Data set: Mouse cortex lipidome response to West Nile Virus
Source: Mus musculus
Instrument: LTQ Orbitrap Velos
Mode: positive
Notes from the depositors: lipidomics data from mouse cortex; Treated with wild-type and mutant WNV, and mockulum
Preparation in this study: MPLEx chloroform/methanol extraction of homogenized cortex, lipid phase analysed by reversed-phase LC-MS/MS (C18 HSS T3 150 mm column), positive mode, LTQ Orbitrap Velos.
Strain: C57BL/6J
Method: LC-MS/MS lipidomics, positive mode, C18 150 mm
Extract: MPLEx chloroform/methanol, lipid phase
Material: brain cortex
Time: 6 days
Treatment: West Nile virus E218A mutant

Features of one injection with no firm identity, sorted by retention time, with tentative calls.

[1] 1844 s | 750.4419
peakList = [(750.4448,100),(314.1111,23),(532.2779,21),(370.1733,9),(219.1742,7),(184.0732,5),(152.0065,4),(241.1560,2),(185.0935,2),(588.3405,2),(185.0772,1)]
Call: Likely formula C44H61N3O6 ([M+Na]+, ion C44H61N3NaO6+). Estimated probability 0.86.
Fragment ions: 750.4448 = C44H61N3NaO6+ precursor; 532.2779 = C29H39N3NaO5+; 370.1733 = C18H25N3NaO4+; 314.1111 = C14H17N3NaO4+; 241.1560 = C15H22NaO+; 219.1742 = C15H23O+; 185.0935 = C11H14NaO+; 184.0732 = C10H11NNaO+; 152.0065 = C3H3N3NaO3+
Ranked candidates for C44H61N3O6 [M+Na]+: CC(C)(C)c1cc(Cn2c(=O)n(Cc3cc(C(C)(C)C)c(O)c(C(C)(C)C)c3)c(=O)n(Cc3cc(C(C)(C)C)c(O)c(C(C)(C)C)c3)c2=O)ccc1O: 24%; CCCCc1cc(O)ccc1Cn1c(=O)n(Cc2cc(CCCC)c(O)c(CCCC)c2)c(=O)n(Cc2cc(CCCC)c(O)c(CCCC)c2)c1=O: 3%; something else: 73%

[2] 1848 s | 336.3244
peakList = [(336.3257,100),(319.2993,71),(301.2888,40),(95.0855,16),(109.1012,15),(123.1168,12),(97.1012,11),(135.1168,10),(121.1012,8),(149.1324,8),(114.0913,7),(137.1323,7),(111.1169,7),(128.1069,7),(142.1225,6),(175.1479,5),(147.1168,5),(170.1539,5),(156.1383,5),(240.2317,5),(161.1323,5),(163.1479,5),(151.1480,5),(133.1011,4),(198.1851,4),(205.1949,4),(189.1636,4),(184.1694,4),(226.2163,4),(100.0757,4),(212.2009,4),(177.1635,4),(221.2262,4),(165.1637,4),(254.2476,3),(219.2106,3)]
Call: Composition C22H42NO+; not identified further. Estimated probability 0.99.
Fragment ions: 336.3257 = C22H42NO+ precursor; 319.2993 = C22H39O+ loss of NH3; 301.2888 = C22H37+ loss of H2O + NH3; 254.2476 = C16H32NO+ loss of C6H10; 240.2317 = C15H30NO+ loss of C7H12; 226.2163 = C14H28NO+; 221.2262 = C16H29+; 219.2106 = C16H27+; 212.2009 = C13H26NO+; 205.1949 = C15H25+; 198.1851 = C12H24NO+; 184.1694 = C11H22NO+; 177.1635 = C13H21+; 175.1479 = C13H19+; 170.1539 = C10H20NO+; 165.1637 = C12H21+; 163.1479 = C12H19+; 161.1323 = C12H17+; 156.1383 = C9H18NO+; 151.1480 = C11H19+; 149.1324 = C11H17+; 147.1168 = C11H15+; 142.1225 = C8H16NO+; 137.1323 = C10H17+; 135.1168 = C10H15+; 133.1011 = C10H13+; 128.1069 = C7H14NO+; 123.1168 = C9H15+; 121.1012 = C9H13+; 114.0913 = C6H12NO+; 111.1169 = C8H15+; 109.1012 = C8H13+; 100.0757 = C5H10NO+; 97.1012 = C7H13+; 95.0855 = C7H11+

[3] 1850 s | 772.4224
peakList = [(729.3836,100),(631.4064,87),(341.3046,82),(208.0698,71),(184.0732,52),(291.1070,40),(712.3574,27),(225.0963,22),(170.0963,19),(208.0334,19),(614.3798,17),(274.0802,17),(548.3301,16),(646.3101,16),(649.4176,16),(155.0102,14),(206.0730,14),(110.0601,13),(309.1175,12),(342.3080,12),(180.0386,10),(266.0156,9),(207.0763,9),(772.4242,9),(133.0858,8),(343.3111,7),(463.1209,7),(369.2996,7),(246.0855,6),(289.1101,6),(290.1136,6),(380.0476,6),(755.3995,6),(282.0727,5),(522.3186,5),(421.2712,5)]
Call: Precursor loses C2H8NO4P to 631.4064. By mass alone: 170.0963 C12H12N+, 133.0858 C6H13O3+, 110.0601 C6H8NO+.

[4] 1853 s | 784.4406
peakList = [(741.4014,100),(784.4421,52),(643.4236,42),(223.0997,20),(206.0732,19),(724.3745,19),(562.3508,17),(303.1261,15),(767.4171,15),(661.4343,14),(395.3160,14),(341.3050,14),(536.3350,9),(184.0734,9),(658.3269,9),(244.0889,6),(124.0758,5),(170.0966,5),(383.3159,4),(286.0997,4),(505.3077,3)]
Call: Precursor loses NH3 to 767.4171, C2H8NO4P to 643.4236.

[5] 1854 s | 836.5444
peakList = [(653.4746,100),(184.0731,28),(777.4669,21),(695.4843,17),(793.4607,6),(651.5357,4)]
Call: Likely the lipid PS 40:6 (C46H78NO10P, [M+H]+). A better scan would help confirm this. Estimated probability 0.76.
Fragment ions: 777.4669 = C43H70O10P+ loss of C3H9N; 695.4843 = C36H72O10P+; 184.0731 = C5H15NO4P+

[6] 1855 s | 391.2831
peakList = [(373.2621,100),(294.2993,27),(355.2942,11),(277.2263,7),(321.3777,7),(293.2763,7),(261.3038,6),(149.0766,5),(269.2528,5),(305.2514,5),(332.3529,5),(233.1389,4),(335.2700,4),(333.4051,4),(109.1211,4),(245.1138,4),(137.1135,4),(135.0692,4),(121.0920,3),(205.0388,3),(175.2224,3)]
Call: Ion formula probably C24H39O4+. A better scan would help confirm this. Some main peaks are unassigned, so the spectrum may be mixed.

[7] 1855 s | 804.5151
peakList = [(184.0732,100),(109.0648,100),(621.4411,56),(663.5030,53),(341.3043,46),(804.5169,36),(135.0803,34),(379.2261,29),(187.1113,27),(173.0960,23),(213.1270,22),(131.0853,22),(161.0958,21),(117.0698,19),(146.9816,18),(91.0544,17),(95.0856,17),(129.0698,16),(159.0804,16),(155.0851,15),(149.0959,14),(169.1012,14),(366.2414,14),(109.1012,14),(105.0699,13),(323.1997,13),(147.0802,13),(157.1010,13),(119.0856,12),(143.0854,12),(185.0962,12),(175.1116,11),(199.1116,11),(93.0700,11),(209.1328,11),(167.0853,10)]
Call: Ion formula probably C45H75NO9P+. Estimated probability 0.80.
Fragment ions: 804.5169 = C45H75NO9P+ precursor; 621.4411 = C40H62O3P+; 379.2261 = C25H31O3+; 341.3043 = C21H41O3+; 323.1997 = C22H27O2+; 213.1270 = C15H17O+; 209.1328 = C16H17+; 199.1116 = C14H15O+; 187.1113 = C13H15O+; 185.0962 = C13H13O+; 184.0732 = C5H15NO4P+; 175.1116 = C12H15O+; 173.0960 = C12H13O+; 169.1012 = C13H13+; 167.0853 = C13H11+; 161.0958 = C11H13O+; 159.0804 = C11H11O+; 157.1010 = C12H13+; 155.0851 = C12H11+; 149.0959 = C10H13O+; 147.0802 = C10H11O+; 143.0854 = C11H11+; 135.0803 = C9H11O+; 131.0853 = C10H11+; 129.0698 = C10H9+; 119.0856 = C9H11+; 117.0698 = C9H9+; 109.1012 = C8H13+; 109.0648 = C7H9O+; 105.0699 = C8H9+; 95.0856 = C7H11+; 93.0700 = C7H9+; 91.0544 = C7H7+

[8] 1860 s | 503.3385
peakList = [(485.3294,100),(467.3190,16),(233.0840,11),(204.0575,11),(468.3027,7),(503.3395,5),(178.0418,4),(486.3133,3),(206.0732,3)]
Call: Candidate ion formulas, none certain: C30H48ClN2O2+ (100% of fragment height); C31H43N4O2+ (96% of fragment height). Precursor loses H2O to 485.3294, 2 H2O to 467.3190.

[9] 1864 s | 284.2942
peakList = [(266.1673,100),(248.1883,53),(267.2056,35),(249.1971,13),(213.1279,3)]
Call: Ion formula probably C18H38NO+. Some main peaks are unassigned, so the spectrum may be mixed.

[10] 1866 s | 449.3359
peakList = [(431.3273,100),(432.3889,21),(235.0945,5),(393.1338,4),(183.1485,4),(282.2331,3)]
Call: Ion formula probably C26H45N2O4+. Estimated probability 0.81.
Fragment ions: 431.3273 = C26H43N2O3+ loss of H2O; 183.1485 = C10H19N2O+

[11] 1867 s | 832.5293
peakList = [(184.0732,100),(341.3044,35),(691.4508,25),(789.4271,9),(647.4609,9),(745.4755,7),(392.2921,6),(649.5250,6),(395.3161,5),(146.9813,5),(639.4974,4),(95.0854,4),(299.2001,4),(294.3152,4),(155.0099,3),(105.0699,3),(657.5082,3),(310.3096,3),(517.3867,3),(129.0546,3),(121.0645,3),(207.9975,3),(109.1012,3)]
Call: Tentatively CCCCCCCCCCCCCCCCCC(=O)OCC(COP(=O)(O)OCCN)OC(=O)CCCC=CCC1C2CC(OO2)C1C=CC(CCCCC)OO or a related isomer (C43H78NO12P, [M+H]+). Estimated probability 0.52.
Fragment ions: 649.5250 = C36H73O9+; 395.3161 = C24H43O4+; 392.2921 = C20H43NO4P+; 341.3044 = C21H41O3+; 184.0732 = C5H15NO4P+; 95.0854 = C7H11+
Ranked candidates for C43H78NO12P [M+H]+: CCCCCCCCCCCCCCCCCC(=O)OCC(COP(=O)(O)OCCN)OC(=O)CCCC=CCC1C2CC(OO2)C1C=CC(CCCCC)OO: 13%; CCCCCCCCC=CCCCCCCCC(=O)OCC(COP(=O)(O)OCCN)OC(=O)CCCC=CCC1C(O)CC(O)OC1C=CC(O)CCCCC: 4%; something else: 83%

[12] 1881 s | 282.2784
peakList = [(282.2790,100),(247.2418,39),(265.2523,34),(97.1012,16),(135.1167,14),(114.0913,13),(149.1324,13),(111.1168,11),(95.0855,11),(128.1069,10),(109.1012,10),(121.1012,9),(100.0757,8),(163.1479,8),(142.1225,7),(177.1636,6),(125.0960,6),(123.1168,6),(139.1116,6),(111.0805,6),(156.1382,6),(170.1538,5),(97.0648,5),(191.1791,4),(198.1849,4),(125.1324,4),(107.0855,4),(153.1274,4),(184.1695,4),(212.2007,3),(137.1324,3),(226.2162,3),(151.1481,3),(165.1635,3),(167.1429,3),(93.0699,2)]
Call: Tentatively the lipid FA 18:1 amide (C18H35NO, [M+H]+). Estimated probability 0.50.
Fragment ions: 282.2790 = C18H36NO+ precursor; 265.2523 = C18H33O+ loss of NH3; 247.2418 = C18H31+ loss of H2O + NH3; 226.2162 = C14H28NO+ loss of C4H8; 212.2007 = C13H26NO+ loss of C5H10; 198.1849 = C12H24NO+ loss of C6H12; 184.1695 = C11H22NO+ loss of C7H14; 170.1538 = C10H20NO+; 167.1429 = C11H19O+; 165.1635 = C12H21+; 156.1382 = C9H18NO+; 153.1274 = C10H17O+; 151.1481 = C11H19+; 149.1324 = C11H17+; 142.1225 = C8H16NO+; 139.1116 = C9H15O+; 137.1324 = C10H17+; 135.1167 = C10H15+; 128.1069 = C7H14NO+; 125.1324 = C9H17+; 125.0960 = C8H13O+; 123.1168 = C9H15+; 121.1012 = C9H13+; 114.0913 = C6H12NO+; 111.1168 = C8H15+; 111.0805 = C7H11O+; 109.1012 = C8H13+; 107.0855 = C8H11+; 100.0757 = C5H10NO+; 97.1012 = C7H13+; 97.0648 = C6H9O+; 95.0855 = C7H11+; 93.0699 = C7H9+

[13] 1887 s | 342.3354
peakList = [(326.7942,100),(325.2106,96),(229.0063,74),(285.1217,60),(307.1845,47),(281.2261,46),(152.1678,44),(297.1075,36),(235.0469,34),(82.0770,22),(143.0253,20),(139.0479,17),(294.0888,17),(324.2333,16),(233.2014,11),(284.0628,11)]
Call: Ion formula probably C21H44NO2+. Some main peaks are unassigned, so the spectrum may be mixed.

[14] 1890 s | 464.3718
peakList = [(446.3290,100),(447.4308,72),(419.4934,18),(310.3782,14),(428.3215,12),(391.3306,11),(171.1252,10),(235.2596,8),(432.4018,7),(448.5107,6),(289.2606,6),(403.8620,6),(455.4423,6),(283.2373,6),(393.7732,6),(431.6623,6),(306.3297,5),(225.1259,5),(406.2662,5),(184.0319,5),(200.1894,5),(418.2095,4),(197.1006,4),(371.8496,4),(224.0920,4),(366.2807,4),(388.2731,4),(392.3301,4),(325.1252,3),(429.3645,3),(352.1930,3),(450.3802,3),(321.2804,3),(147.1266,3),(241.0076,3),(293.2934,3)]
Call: Ion formula probably C28H50NO4+. A better scan would help confirm this.

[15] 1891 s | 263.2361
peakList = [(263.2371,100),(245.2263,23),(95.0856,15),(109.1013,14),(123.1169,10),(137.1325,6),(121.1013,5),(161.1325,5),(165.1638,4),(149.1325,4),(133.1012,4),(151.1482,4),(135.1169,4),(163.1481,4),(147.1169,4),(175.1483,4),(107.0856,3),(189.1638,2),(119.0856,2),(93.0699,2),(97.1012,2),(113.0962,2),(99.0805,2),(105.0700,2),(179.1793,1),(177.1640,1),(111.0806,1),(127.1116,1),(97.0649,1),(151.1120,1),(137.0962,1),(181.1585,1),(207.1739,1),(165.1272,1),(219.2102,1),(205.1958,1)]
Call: Composition C18H31O+; not identified further. Likely class: Fatty Acyls. Estimated probability 1.00.
Fragment ions: 263.2371 = C18H31O+ precursor; 245.2263 = C18H29+ loss of H2O; 189.1638 = C14H21+ loss of C4H10O; 181.1585 = C12H21O+ loss of C6H10; 179.1793 = C13H23+ loss of C5H8O; 177.1640 = C13H21+ loss of C5H10O; 175.1483 = C13H19+ loss of C5H12O; 165.1638 = C12H21+ loss of C6H10O; 163.1481 = C12H19+; 161.1325 = C12H17+; 151.1482 = C11H19+; 151.1120 = C10H15O+; 149.1325 = C11H17+; 147.1169 = C11H15+; 137.1325 = C10H17+; 137.0962 = C9H13O+; 135.1169 = C10H15+; 133.1012 = C10H13+; 127.1116 = C8H15O+; 123.1169 = C9H15+; 121.1013 = C9H13+; 119.0856 = C9H11+; 113.0962 = C7H13O+; 111.0806 = C7H11O+; 109.1013 = C8H13+; 107.0856 = C8H11+; 105.0700 = C8H9+; 99.0805 = C6H11O+; 97.1012 = C7H13+; 97.0649 = C6H9O+; 95.0856 = C7H11+; 93.0699 = C7H9+

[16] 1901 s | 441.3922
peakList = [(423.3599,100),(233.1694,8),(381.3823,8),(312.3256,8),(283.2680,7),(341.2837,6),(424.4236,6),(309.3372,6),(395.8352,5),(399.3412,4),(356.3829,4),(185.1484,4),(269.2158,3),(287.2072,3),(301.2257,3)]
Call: Ion formula probably C27H53O4+. A better scan would help confirm this. Some main peaks are unassigned, so the spectrum may be mixed.
